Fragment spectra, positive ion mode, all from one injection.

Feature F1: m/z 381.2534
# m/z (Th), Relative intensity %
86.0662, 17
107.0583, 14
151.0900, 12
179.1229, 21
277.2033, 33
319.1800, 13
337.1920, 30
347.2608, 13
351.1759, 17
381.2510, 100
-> Unknown. RT 310 s.

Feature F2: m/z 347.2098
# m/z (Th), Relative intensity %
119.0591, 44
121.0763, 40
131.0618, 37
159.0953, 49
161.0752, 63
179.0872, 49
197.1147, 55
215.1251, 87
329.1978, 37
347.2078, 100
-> Precursor loses H2O to 329.1978. Small ions: 121.0763 C7H9N2+. RT 299 s.

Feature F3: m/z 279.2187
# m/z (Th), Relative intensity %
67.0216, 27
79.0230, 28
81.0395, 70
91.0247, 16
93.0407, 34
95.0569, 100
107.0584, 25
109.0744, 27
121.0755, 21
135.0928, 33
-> Small ions: 121.0755 C7H9N2+. RT 299 s.

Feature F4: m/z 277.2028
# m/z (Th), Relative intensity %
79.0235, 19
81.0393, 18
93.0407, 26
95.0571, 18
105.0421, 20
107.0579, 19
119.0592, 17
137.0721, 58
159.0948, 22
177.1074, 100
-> No annotation. RT 268 s.

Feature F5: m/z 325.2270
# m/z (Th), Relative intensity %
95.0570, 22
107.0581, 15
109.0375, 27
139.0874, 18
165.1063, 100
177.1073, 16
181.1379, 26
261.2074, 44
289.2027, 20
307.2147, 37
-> Precursor loses H2O to 307.2147. Small ions: 139.0874 C7H11N2O+. RT 295 s.

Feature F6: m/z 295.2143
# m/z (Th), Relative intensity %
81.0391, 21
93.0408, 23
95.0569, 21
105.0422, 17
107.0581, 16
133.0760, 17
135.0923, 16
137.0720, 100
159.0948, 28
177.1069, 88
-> Small ions: 133.0760 C8H9N2+. RT 268 s.

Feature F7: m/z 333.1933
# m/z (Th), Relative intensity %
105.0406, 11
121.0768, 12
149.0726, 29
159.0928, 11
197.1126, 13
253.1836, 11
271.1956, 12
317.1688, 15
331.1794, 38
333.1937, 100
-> Ion formula probably C17H25N4O3+. This scan alone may not settle the call. RT 298 s.

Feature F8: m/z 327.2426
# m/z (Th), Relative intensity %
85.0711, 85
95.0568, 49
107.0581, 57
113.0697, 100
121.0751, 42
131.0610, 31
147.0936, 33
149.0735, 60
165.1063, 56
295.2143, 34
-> Unknown. RT 281 s.

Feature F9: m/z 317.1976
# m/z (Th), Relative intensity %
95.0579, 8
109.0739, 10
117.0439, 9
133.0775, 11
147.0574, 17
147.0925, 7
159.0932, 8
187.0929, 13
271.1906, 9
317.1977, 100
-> Precursor loses CH2O2 to 271.1906. Small ions: 117.0439 C7H5N2+. RT 311 s.

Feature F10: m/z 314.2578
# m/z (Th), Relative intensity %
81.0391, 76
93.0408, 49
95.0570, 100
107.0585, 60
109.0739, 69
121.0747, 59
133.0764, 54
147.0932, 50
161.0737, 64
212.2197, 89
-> Small ions: 133.0764 C8H9N2+. RT 269 s.

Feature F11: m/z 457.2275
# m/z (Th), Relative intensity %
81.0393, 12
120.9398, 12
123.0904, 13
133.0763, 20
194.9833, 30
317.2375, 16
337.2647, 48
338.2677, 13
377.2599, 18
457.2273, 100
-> Precursor loses HPO3 to 377.2599. Small ions: 133.0763 C8H9N2+. RT 307 s.

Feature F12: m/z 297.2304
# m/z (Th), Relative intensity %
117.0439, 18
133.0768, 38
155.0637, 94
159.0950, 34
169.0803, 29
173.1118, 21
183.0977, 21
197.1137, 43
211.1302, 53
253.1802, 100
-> Small ions: 117.0439 C7H5N2+. RT 287 s.

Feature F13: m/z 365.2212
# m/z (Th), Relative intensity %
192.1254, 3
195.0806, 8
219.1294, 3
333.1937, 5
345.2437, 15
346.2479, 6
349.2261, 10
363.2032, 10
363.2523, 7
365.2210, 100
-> Precursor loses CH4O to 333.1937. RT 288 s.

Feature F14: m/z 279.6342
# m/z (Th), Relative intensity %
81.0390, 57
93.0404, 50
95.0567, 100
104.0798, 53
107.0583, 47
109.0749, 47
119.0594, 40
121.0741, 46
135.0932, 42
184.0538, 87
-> Not annotated. RT 293 s.

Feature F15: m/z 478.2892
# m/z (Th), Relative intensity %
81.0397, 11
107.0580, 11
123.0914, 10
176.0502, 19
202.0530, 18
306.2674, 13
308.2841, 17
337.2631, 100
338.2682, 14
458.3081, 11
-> Small ions: 123.0914 C7H11N2+. RT 293 s.

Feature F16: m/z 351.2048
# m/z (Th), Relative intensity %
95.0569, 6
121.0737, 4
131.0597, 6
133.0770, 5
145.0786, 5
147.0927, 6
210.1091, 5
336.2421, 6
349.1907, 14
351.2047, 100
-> Small ions: 131.0597 C8H7N2+. RT 261 s.

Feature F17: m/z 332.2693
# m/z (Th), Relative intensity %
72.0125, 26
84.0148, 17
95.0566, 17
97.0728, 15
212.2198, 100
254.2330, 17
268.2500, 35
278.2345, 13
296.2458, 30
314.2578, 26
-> Precursor loses H2O to 314.2578. RT 269 s.

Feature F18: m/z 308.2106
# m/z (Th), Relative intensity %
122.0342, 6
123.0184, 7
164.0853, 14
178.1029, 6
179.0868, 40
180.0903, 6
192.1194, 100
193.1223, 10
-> No confident match or formula. RT 294 s.

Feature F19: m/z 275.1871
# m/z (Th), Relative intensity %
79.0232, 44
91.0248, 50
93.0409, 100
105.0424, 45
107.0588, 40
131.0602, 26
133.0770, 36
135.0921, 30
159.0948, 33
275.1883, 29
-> Small ions: 135.0921 C8H11N2+, 131.0602 C8H7N2+. RT 263 s.

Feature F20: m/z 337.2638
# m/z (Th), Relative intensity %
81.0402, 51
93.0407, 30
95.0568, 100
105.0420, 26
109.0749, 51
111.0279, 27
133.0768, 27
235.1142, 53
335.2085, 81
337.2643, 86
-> Unknown. RT 300 s.

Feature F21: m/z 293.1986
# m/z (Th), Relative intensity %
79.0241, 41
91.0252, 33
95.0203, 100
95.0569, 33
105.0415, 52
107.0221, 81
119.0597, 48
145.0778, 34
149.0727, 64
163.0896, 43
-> Small ions: 119.0597 C7H7N2+. RT 260 s.

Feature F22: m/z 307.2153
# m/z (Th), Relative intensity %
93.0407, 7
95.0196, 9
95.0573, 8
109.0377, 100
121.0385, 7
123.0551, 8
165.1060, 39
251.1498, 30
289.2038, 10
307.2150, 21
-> Precursor loses H2O to 289.2038. RT 299 s.

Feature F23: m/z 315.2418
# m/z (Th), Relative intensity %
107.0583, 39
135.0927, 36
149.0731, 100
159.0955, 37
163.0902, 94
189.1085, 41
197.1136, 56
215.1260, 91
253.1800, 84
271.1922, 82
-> No annotation. RT 287 s.

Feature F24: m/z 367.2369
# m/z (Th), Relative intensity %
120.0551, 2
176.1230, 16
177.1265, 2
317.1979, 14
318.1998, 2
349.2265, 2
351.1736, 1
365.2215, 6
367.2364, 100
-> Ion formula probably C23H31N2O2+. This scan alone may not settle the call. RT 281 s.

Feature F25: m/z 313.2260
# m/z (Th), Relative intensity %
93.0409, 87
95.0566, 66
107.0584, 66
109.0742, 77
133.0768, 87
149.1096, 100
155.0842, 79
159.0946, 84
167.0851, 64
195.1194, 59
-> Not annotated. RT 279 s.

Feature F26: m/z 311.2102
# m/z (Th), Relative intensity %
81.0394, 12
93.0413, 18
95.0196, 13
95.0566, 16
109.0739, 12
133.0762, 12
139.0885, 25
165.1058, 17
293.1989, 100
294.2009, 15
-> Precursor loses H2O to 293.1989. Small ions: 133.0762 C8H9N2+. RT 290 s.

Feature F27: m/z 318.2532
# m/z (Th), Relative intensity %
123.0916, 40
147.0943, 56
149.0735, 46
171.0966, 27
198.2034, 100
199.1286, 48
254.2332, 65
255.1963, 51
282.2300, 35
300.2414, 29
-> Precursor loses H2O to 300.2414. Small ions: 123.0916 C7H11N2+. RT 257 s.

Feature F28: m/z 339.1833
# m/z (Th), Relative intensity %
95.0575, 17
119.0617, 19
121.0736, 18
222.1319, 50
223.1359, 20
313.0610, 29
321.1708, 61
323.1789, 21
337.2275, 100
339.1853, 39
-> Precursor loses H2O to 321.1708. RT 288 s.

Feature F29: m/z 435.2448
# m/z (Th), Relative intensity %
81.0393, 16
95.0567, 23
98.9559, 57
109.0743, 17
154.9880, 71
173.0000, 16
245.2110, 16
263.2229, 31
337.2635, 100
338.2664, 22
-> Unknown. RT 305 s.

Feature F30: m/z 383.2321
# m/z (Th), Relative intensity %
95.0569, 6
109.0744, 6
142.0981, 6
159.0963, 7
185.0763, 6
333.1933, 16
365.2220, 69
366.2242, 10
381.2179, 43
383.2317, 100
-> Precursor loses H2O to 365.2220. RT 260 s.

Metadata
Species: Ramaria sandaracina var. sandaracina
Mass spectrometer: impact HD
Sample: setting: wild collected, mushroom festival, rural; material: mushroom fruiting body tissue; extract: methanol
Dataset: Mount Pisgah Mushrooms 2019 Samples
MassIVE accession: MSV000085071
